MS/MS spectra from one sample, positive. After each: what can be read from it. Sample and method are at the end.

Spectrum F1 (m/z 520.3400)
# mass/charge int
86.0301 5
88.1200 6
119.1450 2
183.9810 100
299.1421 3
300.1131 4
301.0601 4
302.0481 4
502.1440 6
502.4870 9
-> Ion formula probably C26H51NO7P+. This scan alone may not settle the call. Observed at 13.9 min.

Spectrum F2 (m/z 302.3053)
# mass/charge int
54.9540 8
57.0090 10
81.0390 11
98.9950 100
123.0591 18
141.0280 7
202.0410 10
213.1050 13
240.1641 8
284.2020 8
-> Ion formula probably C18H40NO2+. Some main peaks are unassigned, so the spectrum may be mixed. Observed at 13.9 min.

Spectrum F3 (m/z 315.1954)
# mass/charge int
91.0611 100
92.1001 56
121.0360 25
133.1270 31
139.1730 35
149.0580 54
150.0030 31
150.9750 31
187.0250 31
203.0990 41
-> Ion formula probably C20H27O3+. Some main peaks are unassigned, so the spectrum may be mixed. Observed at 13.9 min.

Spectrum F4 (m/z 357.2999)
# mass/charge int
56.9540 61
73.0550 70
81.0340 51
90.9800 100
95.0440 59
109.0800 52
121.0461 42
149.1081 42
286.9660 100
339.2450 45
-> Ion formula probably C21H41O4+. Some main peaks are unassigned, so the spectrum may be mixed. Observed at 13.9 min.

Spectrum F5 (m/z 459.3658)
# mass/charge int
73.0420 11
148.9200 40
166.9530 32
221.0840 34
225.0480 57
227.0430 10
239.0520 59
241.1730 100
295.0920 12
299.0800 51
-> Likely siloxane background ion. This scan alone may not settle the call. Observed at 13.9 min.

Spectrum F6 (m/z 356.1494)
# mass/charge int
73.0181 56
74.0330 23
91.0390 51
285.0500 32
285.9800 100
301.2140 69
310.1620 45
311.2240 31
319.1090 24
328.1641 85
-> Not annotated. Observed at 13.9 min.

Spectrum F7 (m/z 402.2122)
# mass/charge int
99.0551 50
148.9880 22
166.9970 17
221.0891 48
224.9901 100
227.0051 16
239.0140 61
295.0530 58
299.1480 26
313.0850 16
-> Likely siloxane background ion. This scan alone may not settle the call. Observed at 13.9 min.

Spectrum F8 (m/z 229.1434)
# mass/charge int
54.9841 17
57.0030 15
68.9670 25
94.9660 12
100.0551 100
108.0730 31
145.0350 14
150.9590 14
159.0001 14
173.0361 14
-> Ion formula probably C12H21O4+. This ion alone may not settle the call. Some main peaks are unassigned, so the spectrum may be mixed. Observed at 13.9 min.

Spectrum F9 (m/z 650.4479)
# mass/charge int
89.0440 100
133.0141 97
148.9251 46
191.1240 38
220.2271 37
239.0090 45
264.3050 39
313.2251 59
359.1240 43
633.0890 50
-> Ion formula probably C33H64NO11+. This scan alone may not settle the call. Some main peaks are unassigned, so the spectrum may be mixed. Observed at 13.9 min.

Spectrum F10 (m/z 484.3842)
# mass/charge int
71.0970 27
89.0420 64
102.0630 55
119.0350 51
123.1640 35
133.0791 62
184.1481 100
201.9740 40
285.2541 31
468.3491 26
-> Ion formula C24H54NO8+; adduct and structure open. This scan alone may not settle the call. Some main peaks are unassigned, so the spectrum may be mixed. Observed at 13.9 min.

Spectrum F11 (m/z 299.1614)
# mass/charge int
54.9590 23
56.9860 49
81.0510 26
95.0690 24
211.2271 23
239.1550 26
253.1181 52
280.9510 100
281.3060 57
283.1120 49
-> Losses from the precursor: C2H6O to 253.1181. Observed at 13.9 min.

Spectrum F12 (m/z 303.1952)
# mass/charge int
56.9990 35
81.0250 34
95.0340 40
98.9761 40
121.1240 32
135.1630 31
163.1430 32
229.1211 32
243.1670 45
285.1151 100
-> Ion formula probably C19H27O3+. Observed at 13.9 min.

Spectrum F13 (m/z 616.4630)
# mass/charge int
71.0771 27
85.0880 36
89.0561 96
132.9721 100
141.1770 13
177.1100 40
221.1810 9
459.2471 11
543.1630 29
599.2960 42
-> Ion formula probably C30H66NO11+. Some main peaks are unassigned, so the spectrum may be mixed. Observed at 13.9 min.

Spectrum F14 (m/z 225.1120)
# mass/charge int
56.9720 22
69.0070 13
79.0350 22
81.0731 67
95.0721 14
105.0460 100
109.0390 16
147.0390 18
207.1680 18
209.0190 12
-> Ion formula C12H17O4+; adduct and structure open. This scan alone may not settle the call. Observed at 13.9 min.

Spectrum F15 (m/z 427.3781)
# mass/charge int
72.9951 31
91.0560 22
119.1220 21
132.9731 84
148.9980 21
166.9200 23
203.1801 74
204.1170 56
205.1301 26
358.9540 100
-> Ion formula probably C26H51O4+. This scan alone may not settle the call. Some main peaks are unassigned, so the spectrum may be mixed. Observed at 13.9 min.

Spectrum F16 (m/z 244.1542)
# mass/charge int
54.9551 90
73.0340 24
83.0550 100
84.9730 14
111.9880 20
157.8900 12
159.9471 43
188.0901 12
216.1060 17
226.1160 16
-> Ion formula probably C12H22NO4+. Some main peaks are unassigned, so the spectrum may be mixed. Observed at 13.9 min.

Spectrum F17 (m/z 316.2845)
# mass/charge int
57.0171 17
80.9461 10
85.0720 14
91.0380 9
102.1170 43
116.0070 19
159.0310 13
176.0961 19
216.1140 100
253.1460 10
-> Ion formula probably C18H38NO3+. Some main peaks are unassigned, so the spectrum may be mixed. Observed at 13.9 min.

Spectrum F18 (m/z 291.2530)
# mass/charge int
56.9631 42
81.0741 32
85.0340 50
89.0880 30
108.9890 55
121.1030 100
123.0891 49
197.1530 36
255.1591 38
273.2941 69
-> Unknown. Observed at 13.9 min.

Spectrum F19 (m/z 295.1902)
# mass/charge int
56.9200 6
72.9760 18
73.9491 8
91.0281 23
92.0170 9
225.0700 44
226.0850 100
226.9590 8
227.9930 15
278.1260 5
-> Likely siloxane background ion. This scan alone may not settle the call. Observed at 13.9 min.

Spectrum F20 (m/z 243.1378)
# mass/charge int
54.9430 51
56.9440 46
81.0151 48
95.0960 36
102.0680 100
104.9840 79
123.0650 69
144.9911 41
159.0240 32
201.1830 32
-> Not annotated. Observed at 13.9 min.

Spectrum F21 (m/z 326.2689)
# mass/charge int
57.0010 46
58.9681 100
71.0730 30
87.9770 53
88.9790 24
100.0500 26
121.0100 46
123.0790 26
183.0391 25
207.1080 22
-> No confident match or formula. Observed at 13.9 min.

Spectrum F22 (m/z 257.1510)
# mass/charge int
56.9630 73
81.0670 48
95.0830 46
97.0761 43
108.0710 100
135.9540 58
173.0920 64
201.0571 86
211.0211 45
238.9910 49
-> Unassigned. Observed at 13.9 min.

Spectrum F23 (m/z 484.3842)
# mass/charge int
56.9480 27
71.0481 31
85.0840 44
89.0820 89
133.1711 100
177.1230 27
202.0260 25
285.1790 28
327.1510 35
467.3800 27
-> Ion formula C24H54NO8+; adduct and structure open. This scan alone may not settle the call. Observed at 13.9 min.

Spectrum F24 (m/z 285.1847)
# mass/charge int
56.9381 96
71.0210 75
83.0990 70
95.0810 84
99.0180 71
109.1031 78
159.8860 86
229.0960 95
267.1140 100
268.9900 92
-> Ion formula probably C19H25O2+. The call may need more than this one scan. Some main peaks are unassigned, so the spectrum may be mixed. Observed at 13.9 min.

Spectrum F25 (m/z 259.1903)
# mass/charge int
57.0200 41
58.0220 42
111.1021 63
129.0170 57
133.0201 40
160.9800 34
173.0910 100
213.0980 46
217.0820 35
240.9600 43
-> Unassigned. Observed at 13.9 min.

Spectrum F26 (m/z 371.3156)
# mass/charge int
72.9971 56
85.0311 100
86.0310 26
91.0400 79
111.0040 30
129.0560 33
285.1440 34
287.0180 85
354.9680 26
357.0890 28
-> Ion formula probably C22H43O4+. Some main peaks are unassigned, so the spectrum may be mixed. Observed at 13.9 min.

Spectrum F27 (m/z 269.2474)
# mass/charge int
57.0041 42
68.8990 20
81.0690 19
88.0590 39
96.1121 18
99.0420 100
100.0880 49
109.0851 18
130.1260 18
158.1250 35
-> Ion formula probably C17H33O2+. Some main peaks are unassigned, so the spectrum may be mixed. Observed at 13.8 min.

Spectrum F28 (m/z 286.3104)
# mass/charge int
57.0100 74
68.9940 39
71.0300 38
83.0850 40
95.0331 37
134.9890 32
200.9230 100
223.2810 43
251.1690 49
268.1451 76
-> Ion formula probably C18H40NO+. Some main peaks are unassigned, so the spectrum may be mixed. Observed at 13.9 min.

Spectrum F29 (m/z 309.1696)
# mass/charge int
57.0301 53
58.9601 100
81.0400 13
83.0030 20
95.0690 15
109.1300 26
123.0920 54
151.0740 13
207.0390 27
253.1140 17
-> Ion formula probably C17H25O5+. This scan alone may not settle the call. Some main peaks are unassigned, so the spectrum may be mixed. Observed at 13.9 min.

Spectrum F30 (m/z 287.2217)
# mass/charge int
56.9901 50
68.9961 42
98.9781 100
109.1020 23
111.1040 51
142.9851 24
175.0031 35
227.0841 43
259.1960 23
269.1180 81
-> Ion formula probably C16H31O4+. Some main peaks are unassigned, so the spectrum may be mixed. Observed at 13.9 min.

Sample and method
Source: Homo sapiens
Instrument: Orbitrap Eclipse
Method: MS/MS in quadrupole linear ion trap
Material: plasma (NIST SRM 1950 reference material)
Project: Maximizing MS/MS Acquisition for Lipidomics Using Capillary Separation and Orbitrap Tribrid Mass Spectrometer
